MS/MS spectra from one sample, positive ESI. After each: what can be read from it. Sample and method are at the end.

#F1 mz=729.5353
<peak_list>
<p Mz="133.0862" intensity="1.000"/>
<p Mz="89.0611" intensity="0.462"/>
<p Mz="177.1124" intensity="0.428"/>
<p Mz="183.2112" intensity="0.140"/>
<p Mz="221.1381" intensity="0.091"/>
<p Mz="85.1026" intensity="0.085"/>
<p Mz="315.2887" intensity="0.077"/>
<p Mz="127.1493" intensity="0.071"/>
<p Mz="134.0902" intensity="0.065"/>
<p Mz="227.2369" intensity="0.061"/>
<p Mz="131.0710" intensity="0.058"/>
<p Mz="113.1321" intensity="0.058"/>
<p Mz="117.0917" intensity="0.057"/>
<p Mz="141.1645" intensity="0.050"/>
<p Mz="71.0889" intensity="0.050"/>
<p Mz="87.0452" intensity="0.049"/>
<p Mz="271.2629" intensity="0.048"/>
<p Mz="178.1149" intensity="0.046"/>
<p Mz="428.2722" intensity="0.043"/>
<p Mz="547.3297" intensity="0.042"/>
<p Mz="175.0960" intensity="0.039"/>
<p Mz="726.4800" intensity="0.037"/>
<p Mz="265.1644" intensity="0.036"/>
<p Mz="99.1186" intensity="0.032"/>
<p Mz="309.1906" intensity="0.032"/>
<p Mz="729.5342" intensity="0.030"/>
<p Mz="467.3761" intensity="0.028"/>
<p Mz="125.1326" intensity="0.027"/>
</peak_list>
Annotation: Tentatively CCCCCCCCCCCCCOCCOCCOCCOCCOCCOCCOCCOCCOCCOCCOCCOCCO or a related isomer (C37H76O13, [M+H]+). Retention 7.4 min.
Fragment ions: 85.1026 C6H13+ | 87.0452 C4H7O2+ | 89.0611 C4H9O2+ | 113.1321 C8H17+ | 117.0917 C6H13O2+ | 127.1493 C9H19+ | 131.0710 C6H11O3+ | 133.0862 C6H13O3+ | 141.1645 C10H21+ | 177.1124 C8H17O4+ | 183.2112 C13H27+ | 221.1381 C10H21O5+ | 227.2369 C15H31O+ | 271.2629 C17H35O2+ | 315.2887 C19H39O3+ | 547.3297 C24H51O13+ | 729.5342 C37H77O13+ (precursor)
Possible structures for C37H76O13 [M+H]+ (probability): CCCCCCCCCCCCCOCCOCCOCCOCCOCCOCCOCCOCCOCCOCCOCCOCCO, p=0.36 | CC(C)CCCCCCCCCCOCCOCCOCCOCCOCCOCCOCCOCCOCCOCCOCCOCCO, p=0.06 | CCCCCCC(CCCCC)COCCOCCOCCOCCOCCOCCOCCOCCOCCOCCOCCOCCO, p=0.05 | CCCCCCCC(CCCCC)OCCOCCOCCOCCOCCOCCOCCOCCOCCOCCOCCOCCO, p=0.04 | other, p=0.49

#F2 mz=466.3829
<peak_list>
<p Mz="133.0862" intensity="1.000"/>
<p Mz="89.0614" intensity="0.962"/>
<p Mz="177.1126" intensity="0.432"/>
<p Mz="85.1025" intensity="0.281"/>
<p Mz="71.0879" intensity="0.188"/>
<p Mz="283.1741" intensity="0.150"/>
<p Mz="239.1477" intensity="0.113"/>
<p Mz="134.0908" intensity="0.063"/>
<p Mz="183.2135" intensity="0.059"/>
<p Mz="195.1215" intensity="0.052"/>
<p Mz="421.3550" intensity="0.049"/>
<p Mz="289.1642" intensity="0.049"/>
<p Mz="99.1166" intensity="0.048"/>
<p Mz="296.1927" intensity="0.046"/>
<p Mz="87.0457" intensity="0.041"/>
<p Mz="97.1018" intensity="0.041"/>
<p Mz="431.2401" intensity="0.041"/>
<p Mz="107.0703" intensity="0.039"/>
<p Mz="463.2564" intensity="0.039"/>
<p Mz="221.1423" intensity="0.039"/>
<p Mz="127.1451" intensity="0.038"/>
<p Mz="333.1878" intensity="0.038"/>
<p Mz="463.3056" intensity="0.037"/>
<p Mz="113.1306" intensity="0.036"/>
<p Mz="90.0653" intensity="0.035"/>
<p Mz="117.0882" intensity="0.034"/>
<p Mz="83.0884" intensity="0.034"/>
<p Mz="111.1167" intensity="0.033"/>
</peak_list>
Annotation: Tentative composition C25H53O7+. What was isolated is the M+1 isotope of that ion. Retention 7.4 min.

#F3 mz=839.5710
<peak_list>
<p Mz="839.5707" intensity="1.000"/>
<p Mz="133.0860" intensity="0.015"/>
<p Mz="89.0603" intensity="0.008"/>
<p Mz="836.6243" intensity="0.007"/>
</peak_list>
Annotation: Tentative composition C41H84NaO15+. This scan alone may not settle the call. Retention 7.4 min.
Fragment ions: 89.0603 C4H9O2+ | 133.0860 C6H13O3+ | 839.5707 C41H84NaO15+ (precursor)
Possible structures for C41H84O15 [M+Na]+ (probability): CCCCCCCCCCCCCOCCOCCOCCOCCOCCOCCOCCOCCOCCOCCOCCOCCOCCOCCO, p=0.29 | CC(C)CCCCCCCCCCOCCOCCOCCOCCOCCOCCOCCOCCOCCOCCOCCOCCOCCOCCO, p=0.03 | other, p=0.68

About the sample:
Source: Homo sapiens
Mass spectrometer: maXis
Preparation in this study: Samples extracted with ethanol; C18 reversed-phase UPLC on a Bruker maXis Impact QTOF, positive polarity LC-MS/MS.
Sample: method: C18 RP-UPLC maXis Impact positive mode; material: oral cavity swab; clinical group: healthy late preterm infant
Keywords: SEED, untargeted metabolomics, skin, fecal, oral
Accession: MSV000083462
